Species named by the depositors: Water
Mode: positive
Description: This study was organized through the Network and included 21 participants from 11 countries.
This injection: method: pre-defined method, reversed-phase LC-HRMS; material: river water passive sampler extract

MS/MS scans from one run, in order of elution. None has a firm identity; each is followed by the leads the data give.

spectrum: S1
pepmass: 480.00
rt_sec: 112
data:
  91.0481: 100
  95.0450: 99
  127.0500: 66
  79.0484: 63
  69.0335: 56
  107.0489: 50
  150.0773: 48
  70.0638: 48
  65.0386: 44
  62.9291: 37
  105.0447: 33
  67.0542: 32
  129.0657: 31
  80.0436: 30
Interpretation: Reads as inorganic or metal-containing ion. A better scan would help confirm this. (p = 0.78)

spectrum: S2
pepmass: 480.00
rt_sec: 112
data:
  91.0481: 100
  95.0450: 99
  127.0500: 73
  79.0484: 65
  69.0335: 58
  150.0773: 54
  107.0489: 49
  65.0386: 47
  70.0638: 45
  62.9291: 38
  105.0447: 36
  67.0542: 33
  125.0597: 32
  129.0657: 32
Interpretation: Reads as inorganic or metal-containing ion. A better scan would help confirm this. (p = 0.78)

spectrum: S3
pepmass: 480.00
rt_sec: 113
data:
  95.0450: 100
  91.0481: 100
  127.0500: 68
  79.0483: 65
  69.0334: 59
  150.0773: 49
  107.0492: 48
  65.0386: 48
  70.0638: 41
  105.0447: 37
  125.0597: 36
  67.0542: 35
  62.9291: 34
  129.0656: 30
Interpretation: Reads as inorganic or metal-containing ion. A better scan would help confirm this. (p = 0.78)

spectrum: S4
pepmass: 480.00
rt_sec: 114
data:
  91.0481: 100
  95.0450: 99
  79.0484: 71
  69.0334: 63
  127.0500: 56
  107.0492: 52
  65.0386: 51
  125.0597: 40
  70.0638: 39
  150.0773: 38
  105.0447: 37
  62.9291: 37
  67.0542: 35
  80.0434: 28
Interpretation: Reads as inorganic or metal-containing ion. A better scan would help confirm this. (p = 0.78)

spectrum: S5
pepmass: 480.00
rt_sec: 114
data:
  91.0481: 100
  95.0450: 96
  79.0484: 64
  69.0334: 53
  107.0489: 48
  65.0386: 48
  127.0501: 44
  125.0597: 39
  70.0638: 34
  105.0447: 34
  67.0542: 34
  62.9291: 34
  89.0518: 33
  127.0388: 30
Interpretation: Reads as inorganic or metal-containing ion. A better scan would help confirm this. (p = 0.78)

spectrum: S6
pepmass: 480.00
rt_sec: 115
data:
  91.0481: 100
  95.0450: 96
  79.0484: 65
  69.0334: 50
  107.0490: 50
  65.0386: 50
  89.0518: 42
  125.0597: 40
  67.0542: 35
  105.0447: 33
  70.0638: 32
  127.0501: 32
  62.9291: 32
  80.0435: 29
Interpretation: Reads as inorganic or metal-containing ion. A better scan would help confirm this. (p = 0.78)

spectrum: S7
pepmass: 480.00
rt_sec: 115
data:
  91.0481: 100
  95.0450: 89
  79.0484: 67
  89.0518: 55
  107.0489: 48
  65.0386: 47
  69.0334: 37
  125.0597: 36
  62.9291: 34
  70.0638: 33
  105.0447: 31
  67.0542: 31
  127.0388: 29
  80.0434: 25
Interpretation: Reads as inorganic or metal-containing ion. A better scan would help confirm this. (p = 0.78)

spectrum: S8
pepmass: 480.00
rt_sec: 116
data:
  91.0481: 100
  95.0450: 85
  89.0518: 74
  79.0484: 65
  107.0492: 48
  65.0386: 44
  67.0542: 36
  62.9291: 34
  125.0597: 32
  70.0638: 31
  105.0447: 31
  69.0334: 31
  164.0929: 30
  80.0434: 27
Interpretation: Reads as inorganic or metal-containing ion. A better scan would help confirm this. (p = 0.78)
